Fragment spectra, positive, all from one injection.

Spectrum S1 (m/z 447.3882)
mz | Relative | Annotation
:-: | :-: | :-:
107.0844 | 9 | C8H11+
135.0812 | 39 | C9H11O+
137.0617 | 4 | 
137.0959 | 4 | C9H13O+
139.0753 | 7 | C8H11O2+
151.0789 | 4 | 
153.0953 | 5 | 
159.1173 | 4 | 
163.0768 | 39 | C10H11O2+
164.0791 | 6 | 
165.0922 | 100 | C10H13O2+
166.0951 | 7 | 
181.0867 | 12 | C10H13O3+
205.1246 | 6 | 
219.1390 | 7 | C14H19O2+
429.3798 | 20 | 
430.3807 | 7 | 
447.3921 | 7 | 
Annotation?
Ion C29H51O3+, likely [M+H]+ of C29H50O3; structure open. Retention 11.0 min.
Ranked candidates for C29H50O3 [M+H]+: Tocopherylquinone, CC1=C(C)C(=O)C(CCC(C)(O)CCCC(C)CCCC(C)CCCC(C)C)=C(C)C1=O 0.50; CC1=C(C)C(=O)C2(CCC(C)CCCC(C)CCCC(C)CCCC(C)C)OC2(C)C1=O 0.06; CC1=C(C)C2=C(CCC(C)(CCCC(C)CCCC(C)CCCC(C)C)O2)C(C)(O)C1=O 0.06; Cc1c(O)c(C)c2c(c1CO)OC(C)(CCCC(C)CCCC(C)CCCC(C)C)CC2 0.05; CC1=C(C)C(C)(O)C(=O)C2=C1OC(C)(CCCC(C)CCCC(C)CCCC(C)C)CC2 0.04; something else 0.29

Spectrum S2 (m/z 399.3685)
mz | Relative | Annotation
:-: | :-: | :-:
81.0703 | 8 | C6H9+
97.0669 | 37 | 
97.1025 | 7 | C7H13+
107.0858 | 7 | C8H11+
109.0659 | 100 | C7H9O+
109.1042 | 6 | 
123.0814 | 17 | C8H11O+
133.1037 | 7 | 
135.1184 | 8 | C10H15+
147.1180 | 8 | C11H15+
159.1212 | 10 | 
161.1363 | 8 | 
163.1135 | 8 | 
163.1507 | 5 | 
171.1186 | 5 | 
177.1277 | 8 | C12H17O+
381.3627 | 7 | 
399.3678 | 36 | 
Which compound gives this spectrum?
[M+H]+ of C28H46O; best candidate, uncertain: campest-4-en-3-one, CC(C)C(C)CCC(C)C1CCC2C3CCC4=CC(=O)CCC4(C)C3CCC12C. Class: Steroids and steroid derivatives. Retention 11.0 min.
Ranked candidates for C28H46O [M+H]+: campest-4-en-3-one, CC(C)C(C)CCC(C)C1CCC2C3CCC4=CC(=O)CCC4(C)C3CCC12C 0.66; CCC(C)CCCC(C)C1CCC2C3CCC4=CC(=O)CCC4(C)C3CCC12C 0.03; something else 0.31

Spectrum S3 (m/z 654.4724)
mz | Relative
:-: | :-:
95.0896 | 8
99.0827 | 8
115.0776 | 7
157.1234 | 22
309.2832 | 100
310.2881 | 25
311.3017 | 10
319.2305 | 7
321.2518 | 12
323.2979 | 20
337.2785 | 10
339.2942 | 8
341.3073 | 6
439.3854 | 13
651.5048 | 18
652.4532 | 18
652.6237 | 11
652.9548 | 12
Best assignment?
Ion formula probably C35H69KNO7+. Another ion of the same compound would help confirm this. Much of the strong signal is not assigned to this ion. Retention 11.1 min.

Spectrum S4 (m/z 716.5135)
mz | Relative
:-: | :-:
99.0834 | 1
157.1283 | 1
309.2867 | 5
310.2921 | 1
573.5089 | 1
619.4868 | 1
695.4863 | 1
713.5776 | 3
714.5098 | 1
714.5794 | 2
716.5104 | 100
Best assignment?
Ion formula probably C39H73NO8P+. What was isolated is the M+2 isotope of that ion. Retention 11.2 min.

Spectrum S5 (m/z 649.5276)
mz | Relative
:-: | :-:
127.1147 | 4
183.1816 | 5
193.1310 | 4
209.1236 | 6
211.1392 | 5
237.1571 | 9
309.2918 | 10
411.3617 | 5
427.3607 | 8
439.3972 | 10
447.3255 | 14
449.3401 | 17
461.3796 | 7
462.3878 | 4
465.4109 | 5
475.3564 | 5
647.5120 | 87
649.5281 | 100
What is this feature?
Ion formula probably C38H72NaO6+. What was isolated is the M+2 isotope of that ion. Retention 11.3 min.

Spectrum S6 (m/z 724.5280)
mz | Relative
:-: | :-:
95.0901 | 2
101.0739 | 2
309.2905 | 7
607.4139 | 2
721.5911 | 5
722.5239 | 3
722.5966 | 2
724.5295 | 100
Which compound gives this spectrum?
Ion formula probably C41H75NO7P+. Another ion of the same compound would help confirm this. Retention 11.3 min.

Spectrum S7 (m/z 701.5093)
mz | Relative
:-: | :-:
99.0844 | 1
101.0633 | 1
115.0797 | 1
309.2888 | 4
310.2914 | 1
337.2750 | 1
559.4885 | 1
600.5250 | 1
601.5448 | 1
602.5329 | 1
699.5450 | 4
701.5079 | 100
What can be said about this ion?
Ion formula C39H74O8P+; adduct and structure open. A better scan would help confirm this. Retention 11.4 min.

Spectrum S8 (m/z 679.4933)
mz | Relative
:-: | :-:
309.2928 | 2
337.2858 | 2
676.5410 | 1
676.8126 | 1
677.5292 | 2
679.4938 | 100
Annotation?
Ion formula probably C38H70NaO8+. What was isolated is the M+2 isotope of that ion. Retention 11.5 min.

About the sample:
Source given for the study: food metagenome
MS platform: maXis
Run details: method: C18 reverse phase UHPLC, ESI positive, Bruker maXis impact HD; setting: solid material, frozen; food category: food_source_complex; material: PowerBar; extract: ethanol-water (19:1)
Data set: GFOP - Food - Beverage - Data set 1
Repository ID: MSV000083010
